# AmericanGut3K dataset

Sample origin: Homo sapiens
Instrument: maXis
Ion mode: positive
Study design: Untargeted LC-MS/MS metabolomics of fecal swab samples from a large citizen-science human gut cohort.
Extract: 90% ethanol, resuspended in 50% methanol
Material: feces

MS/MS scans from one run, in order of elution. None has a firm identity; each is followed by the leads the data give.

Scan(spectrum="F1", precMz=448.3044, rtSeconds=444, productMz=np.array([83.0833, 85.0998, 89.0581, 95.0856, 98.9669, 111.1123, 123.1211, 127.1102, 133.0881, 141.1587, 166.0904, 171.1355, 183.1727, 205.2089, 209.1851, 211.1448, 221.1405, 239.2356, 255.2322, 281.0498, 281.1533, 283.1852, 283.2619, 284.2674, 307.9432, 377.2270, 421.2261, 437.2265]), y=np.array([3, 6, 10, 3, 3, 4, 3, 3, 8, 3, 6, 3, 4, 4, 4, 4, 4, 20, 8, 3, 12, 6, 100, 19, 3, 4, 3, 4]), label=["", "", "", "", "", "", "", "", "", "", "", "", "", "", "", "", "", "C16H31O+", "C16H31O2+", "", "", "", "C18H35O2+", "", "", "", "", ""])
Result: Tentative composition C26H42NO5+. A better scan would help confirm this. Estimated probability 0.86.

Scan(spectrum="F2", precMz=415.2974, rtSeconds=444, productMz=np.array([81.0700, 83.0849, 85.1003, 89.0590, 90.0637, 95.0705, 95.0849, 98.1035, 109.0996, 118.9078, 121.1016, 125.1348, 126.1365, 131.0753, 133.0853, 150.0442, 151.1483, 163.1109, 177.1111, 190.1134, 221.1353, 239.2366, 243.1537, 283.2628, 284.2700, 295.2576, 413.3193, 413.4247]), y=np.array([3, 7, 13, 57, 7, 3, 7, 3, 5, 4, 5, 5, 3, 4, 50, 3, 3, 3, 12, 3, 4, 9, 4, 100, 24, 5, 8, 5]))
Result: Low-mass fragments fit 95.0849 C7H11+, 89.0590 C4H9O2+, 85.1003 C6H13+, 83.0849 C6H11+. Often a marker: 89.0590 (polyethylene glycol unit); isomers are possible.

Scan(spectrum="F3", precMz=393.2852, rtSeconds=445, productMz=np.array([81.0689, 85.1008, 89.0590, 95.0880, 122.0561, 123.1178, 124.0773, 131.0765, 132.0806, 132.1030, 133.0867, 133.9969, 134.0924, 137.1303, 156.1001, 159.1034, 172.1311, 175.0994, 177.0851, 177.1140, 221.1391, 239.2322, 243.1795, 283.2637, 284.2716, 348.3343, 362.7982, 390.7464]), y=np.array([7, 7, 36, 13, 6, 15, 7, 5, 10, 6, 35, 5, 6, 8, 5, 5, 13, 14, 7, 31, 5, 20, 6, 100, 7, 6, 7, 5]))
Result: Low-mass fragments fit 132.0806 C9H10N+, 89.0590 C4H9O2+, 85.1008 C6H13+, 81.0689 C6H9+. Often a marker: 89.0590 (polyethylene glycol unit); isomers are possible.

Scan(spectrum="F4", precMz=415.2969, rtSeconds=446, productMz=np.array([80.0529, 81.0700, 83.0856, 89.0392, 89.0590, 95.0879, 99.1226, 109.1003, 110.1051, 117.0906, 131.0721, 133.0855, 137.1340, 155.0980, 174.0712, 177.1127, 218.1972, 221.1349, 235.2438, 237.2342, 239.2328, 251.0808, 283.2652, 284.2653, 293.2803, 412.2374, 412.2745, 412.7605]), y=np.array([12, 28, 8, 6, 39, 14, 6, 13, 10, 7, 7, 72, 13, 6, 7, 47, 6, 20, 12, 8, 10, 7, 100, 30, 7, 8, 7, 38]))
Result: Low-mass fragments fit 109.1003 C8H13+, 89.0590 C4H9O2+, 89.0392 C7H5+, 83.0856 C6H11+, 81.0700 C6H9+. Often a marker: 89.0590 (polyethylene glycol unit); isomers are possible.

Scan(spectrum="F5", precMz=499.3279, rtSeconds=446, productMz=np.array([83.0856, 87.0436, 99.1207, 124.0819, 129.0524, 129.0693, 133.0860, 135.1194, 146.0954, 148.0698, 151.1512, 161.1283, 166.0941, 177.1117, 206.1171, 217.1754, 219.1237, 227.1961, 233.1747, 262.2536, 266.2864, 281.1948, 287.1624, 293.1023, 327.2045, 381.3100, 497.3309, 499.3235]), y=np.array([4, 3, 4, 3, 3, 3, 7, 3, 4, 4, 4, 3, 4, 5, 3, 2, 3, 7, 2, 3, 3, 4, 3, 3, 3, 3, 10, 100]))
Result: Low-mass fragments fit 146.0954 C10H12N+, 129.0693 C10H9+, 87.0436 C4H7O2+, 83.0856 C6H11+.

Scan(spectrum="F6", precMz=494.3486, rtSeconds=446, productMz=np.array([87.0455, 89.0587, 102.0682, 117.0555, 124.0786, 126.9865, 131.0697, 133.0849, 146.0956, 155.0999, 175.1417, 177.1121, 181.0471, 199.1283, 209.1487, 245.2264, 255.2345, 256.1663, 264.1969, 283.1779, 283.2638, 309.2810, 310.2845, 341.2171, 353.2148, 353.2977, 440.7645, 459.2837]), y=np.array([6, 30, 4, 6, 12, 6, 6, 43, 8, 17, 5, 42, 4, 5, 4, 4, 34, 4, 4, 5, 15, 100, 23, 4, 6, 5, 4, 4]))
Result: Tentative composition C28H48NO6+. A better scan would help confirm this.

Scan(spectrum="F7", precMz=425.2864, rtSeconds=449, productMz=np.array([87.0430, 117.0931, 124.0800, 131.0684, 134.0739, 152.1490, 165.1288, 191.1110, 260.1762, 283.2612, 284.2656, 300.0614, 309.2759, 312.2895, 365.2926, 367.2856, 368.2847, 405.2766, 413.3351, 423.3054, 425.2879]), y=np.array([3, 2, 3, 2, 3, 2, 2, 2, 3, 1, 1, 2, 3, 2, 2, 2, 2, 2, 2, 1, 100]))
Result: Tentative composition C22H42NaO6+. A better scan would help confirm this.

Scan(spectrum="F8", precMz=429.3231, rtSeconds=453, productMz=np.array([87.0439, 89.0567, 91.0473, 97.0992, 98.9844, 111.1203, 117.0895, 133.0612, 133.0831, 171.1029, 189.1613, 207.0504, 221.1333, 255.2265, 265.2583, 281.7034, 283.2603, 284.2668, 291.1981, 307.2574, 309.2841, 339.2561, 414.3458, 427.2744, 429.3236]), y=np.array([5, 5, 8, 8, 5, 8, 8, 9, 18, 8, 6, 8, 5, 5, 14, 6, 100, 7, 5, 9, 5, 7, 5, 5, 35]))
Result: Tentative composition C24H45O6+. A better scan would help confirm this. Much of the strong signal is not assigned to this ion.

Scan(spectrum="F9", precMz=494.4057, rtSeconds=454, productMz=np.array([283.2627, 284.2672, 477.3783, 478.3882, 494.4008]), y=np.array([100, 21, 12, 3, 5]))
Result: The ion is C26H56NO7+. Much of the strong signal is not assigned to this ion.

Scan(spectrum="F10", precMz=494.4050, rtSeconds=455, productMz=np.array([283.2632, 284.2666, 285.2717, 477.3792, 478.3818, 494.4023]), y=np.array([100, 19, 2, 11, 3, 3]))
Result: The ion is C26H56NO7+. Much of the strong signal is not assigned to this ion.

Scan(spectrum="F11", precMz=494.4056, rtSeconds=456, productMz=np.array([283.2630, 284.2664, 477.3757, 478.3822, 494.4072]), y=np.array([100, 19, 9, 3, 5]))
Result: The ion is C26H56NO7+. Much of the strong signal is not assigned to this ion.

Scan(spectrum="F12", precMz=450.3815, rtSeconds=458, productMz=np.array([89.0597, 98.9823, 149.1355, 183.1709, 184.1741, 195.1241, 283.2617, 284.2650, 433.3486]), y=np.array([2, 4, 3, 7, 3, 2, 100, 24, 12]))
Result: The ion is C24H52NO6+. Much of the strong signal is not assigned to this ion.

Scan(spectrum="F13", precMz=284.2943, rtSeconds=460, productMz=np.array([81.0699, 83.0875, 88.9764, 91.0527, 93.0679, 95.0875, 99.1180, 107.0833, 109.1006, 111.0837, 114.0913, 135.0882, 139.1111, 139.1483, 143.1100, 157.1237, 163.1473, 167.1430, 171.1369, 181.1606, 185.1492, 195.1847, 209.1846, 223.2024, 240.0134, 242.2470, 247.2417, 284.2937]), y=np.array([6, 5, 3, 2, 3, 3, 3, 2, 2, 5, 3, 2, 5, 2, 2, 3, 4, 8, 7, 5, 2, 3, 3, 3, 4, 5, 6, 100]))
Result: Tentative composition C18H38NO+.

Scan(spectrum="F14", precMz=496.3617, rtSeconds=460, productMz=np.array([89.0592, 95.0814, 98.9819, 117.0910, 124.0997, 133.0853, 146.0952, 155.0998, 177.1144, 239.1481, 243.1227, 283.2639, 284.2671, 285.2629, 297.2807, 313.3152, 373.2188, 373.7220, 477.3792, 478.3831, 494.4066, 494.5632]), y=np.array([10, 2, 3, 8, 3, 9, 2, 6, 10, 2, 3, 100, 17, 4, 4, 2, 3, 3, 9, 4, 3, 13]), label=["", "", "", "C6H13O2+", "", "", "", "", "", "", "", "C18H35O2+", "", "", "", "", "", "", "", "", "", ""])
Result: Tentative composition C28H50NO6+. A better scan would help confirm this. Estimated probability 0.78.

Scan(spectrum="F15", precMz=396.3465, rtSeconds=460, productMz=np.array([86.0969, 93.0674, 95.0850, 121.1014, 123.0870, 132.1012, 133.1010, 134.1006, 135.1146, 161.1279, 185.1483, 201.1273, 231.1733, 265.2450, 269.2255, 276.2803, 279.2711, 330.2513, 350.3409, 356.3551, 377.3322, 394.0480, 394.2107, 394.3988, 396.3468]), y=np.array([28, 6, 9, 9, 5, 100, 6, 11, 8, 6, 4, 8, 6, 6, 7, 8, 6, 4, 8, 7, 5, 8, 6, 9, 45]), label=["C5H12N+", "", "C7H11+", "C9H13+", "", "C6H14NO2+", "", "", "", "", "", "C14H17O+", "", "", "", "", "", "", "C23H44NO+", "", "", "", "", "", "precursor"])
Result: Probably FA 18:1 amide of leucine, C24H45NO3, as [M+H]+. Estimated probability 0.76.

Scan(spectrum="F16", precMz=437.3239, rtSeconds=463, productMz=np.array([98.9830, 116.9890, 117.0871, 123.1190, 137.1314, 155.0597, 167.1444, 178.9797, 200.9785, 203.1796, 225.0232, 227.2017, 263.2455, 267.1675, 269.2879, 284.2566, 311.2831, 319.3008, 320.2987, 372.1952, 435.3011, 435.3569, 437.3231]), y=np.array([24, 2, 1, 2, 2, 1, 2, 1, 2, 2, 1, 1, 2, 2, 1, 2, 1, 1, 1, 2, 2, 3, 100]), label=["", "", "", "", "C10H17+", "", "", "", "", "C15H23+", "", "", "", "", "", "", "", "C22H39O+", "", "", "", "", "precursor"])
Result: Tentative composition C24H46NaO5+. Another ion of the same compound would help confirm this. Estimated probability 0.69.

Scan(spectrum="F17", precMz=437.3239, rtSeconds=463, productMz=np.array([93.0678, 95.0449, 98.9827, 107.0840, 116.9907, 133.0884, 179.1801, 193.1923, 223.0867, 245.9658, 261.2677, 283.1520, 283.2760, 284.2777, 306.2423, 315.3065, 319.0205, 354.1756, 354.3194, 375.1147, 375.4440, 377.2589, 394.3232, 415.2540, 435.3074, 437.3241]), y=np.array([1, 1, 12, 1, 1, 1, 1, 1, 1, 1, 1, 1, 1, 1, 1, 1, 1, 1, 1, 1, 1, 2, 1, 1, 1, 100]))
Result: Tentative composition C24H46NaO5+. Another ion of the same compound would help confirm this.

Scan(spectrum="F18", precMz=437.3224, rtSeconds=464, productMz=np.array([89.0607, 98.9501, 98.9842, 107.0839, 116.9915, 130.0479, 163.1469, 198.1934, 227.2002, 235.0743, 267.1762, 269.8868, 273.0117, 275.2365, 283.2358, 283.2711, 284.2666, 301.2796, 312.2894, 318.0514, 377.2690, 417.3034, 417.3354, 432.7803, 435.2563, 435.3075, 437.3248]), y=np.array([1, 1, 18, 1, 4, 1, 1, 1, 1, 1, 1, 1, 1, 1, 1, 2, 1, 1, 1, 1, 1, 1, 1, 1, 1, 2, 100]), label=["", "", "", "", "", "", "", "", "C14H27O2+", "", "", "", "", "", "", "", "", "", "", "", "", "", "", "", "", "", "precursor"])
Result: Tentative composition C24H46NaO5+. Another ion of the same compound would help confirm this. Estimated probability 0.56.

Scan(spectrum="F19", precMz=401.3418, rtSeconds=464, productMz=np.array([95.0493, 95.0848, 123.0808, 133.1006, 135.0968, 159.1114, 161.1268, 162.8983, 163.1137, 178.1625, 194.1586, 239.1818, 247.2427, 253.1969, 255.2320, 283.2571, 284.0157, 287.2144, 289.2474, 291.2610, 301.2451, 303.2644, 365.3378, 375.2198, 382.4034, 383.3284, 384.3394, 401.3384]), y=np.array([10, 8, 19, 9, 7, 8, 11, 8, 22, 7, 8, 6, 7, 6, 6, 6, 6, 8, 6, 6, 9, 14, 11, 9, 11, 100, 9, 63]), label=["C6H7O+", "C7H11+", "C8H11O+", "", "", "", "", "", "", "", "", "", "C18H31+", "", "C16H31O2+", "", "", "", "", "", "", "", "", "", "", "C27H43O+", "", "precursor"])
Result: C27H45O2+; most likely C27H44O2 as [M+H]+. No structure assigned. Estimated probability 0.82.
Chance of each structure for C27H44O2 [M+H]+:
  CC(C)CCCC(C)C1CCC2C3=C(CCC21C)C1(C)CCC(O)CC1CC3=O: 14%
  CC(CCC=O)C1CCC2(C)C3=C(CCC12C)C1(C)CCC(O)C(C)(C)C1CC3: 12%
  CC(C)CCCC(C)C1CCC2C3=C(C(=O)CC21C)C1(C)CCC(O)CC1CC3: 7%
  C=C1CCC(O)CC1=CC=C1CC(O)CC2(C)C1CCC2C(C)CCCC(C)C: 4%
  CC(C)CCCC(C)C1CC2OC23C2=CCC4CC(O)CCC4(C)C2CCC13C: 4%
  none of these: 59%
